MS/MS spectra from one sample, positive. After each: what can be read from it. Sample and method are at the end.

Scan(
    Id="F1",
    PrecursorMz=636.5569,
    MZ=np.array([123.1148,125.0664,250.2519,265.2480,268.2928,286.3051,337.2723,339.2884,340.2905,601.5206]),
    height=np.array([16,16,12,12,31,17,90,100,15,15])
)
Best ion formula, uncertain: C39H74NO5+. Elutes at 727 s.
Peaks: 250.2519: C17H32N+ | 337.2723: C21H37O3+ | 339.2884: C21H39O3+ | 601.5206: C39H69O4+

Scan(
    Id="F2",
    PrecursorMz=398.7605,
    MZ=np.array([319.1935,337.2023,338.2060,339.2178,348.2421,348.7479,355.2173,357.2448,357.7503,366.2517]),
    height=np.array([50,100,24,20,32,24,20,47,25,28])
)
Unassigned. Elutes at 800 s.

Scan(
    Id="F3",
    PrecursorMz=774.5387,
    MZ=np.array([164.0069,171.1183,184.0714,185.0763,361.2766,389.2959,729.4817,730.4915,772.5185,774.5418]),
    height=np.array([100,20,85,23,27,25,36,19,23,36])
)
Best ion formula, uncertain: C45H77NO7P+. Elutes at 736 s.

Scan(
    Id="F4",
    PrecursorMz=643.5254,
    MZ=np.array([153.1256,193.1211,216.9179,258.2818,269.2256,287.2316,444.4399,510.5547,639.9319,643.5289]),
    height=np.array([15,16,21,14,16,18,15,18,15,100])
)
Best ion formula, uncertain: C41H71O5+. This scan alone may not settle the call. Some main peaks are unassigned, so the spectrum may be mixed. Elutes at 771 s.

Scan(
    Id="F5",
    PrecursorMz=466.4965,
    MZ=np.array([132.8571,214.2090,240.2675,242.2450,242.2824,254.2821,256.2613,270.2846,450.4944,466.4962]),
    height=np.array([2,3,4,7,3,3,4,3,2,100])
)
Best ion formula, uncertain: C31H64NO+. Elutes at 775 s.

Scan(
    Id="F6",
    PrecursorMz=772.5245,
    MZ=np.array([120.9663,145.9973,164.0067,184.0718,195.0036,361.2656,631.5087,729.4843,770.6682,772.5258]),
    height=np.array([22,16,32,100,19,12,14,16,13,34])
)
Best ion formula, uncertain: C45H75NO7P+. Estimated probability 0.58. Elutes at 754 s.
Peaks: 195.0036: C5H8O6P+ | 631.5087: C43H67O3+ | 729.4843: C43H70O7P+ | 772.5258: precursor

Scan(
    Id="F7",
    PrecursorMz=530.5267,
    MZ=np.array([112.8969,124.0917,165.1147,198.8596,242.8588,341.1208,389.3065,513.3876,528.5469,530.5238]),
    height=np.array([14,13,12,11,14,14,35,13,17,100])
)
Best ion formula, uncertain: C36H68NO+. This scan alone may not settle the call. Some main peaks are unassigned, so the spectrum may be mixed. Elutes at 786 s.

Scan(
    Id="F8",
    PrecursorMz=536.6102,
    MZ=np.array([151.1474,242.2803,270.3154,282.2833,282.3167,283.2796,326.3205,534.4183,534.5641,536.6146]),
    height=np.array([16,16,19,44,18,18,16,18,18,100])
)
Best ion formula, uncertain: C37H78N+. Some main peaks are unassigned, so the spectrum may be mixed. Elutes at 747 s.

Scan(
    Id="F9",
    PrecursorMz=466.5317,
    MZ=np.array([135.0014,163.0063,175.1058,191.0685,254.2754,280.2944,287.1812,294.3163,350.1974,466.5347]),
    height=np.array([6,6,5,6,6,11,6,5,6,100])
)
Best ion formula, uncertain: C32H68N+. This scan alone may not settle the call. Elutes at 751 s.

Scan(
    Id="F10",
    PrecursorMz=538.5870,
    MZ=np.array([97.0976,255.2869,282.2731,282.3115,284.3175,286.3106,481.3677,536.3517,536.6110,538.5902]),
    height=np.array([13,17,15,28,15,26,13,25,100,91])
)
Best ion formula, uncertain: C36H76NO+. This scan alone may not settle the call. Some main peaks are unassigned, so the spectrum may be mixed. Elutes at 757 s.

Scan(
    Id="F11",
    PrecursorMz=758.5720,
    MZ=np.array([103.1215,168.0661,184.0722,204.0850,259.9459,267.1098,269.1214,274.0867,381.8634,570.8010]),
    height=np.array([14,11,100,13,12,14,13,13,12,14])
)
Small ions: 103.1215 C5H15N2+. Elutes at 815 s.

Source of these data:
Species: Homo sapiens
MS platform: maXis
Treatment: uncultured sputum
Clinical group: cystic fibrosis
Material: cystic fibrosis sputum
Dataset: WinCF pH Experiment Dec 2015
Keywords: Cystic Fibrosis
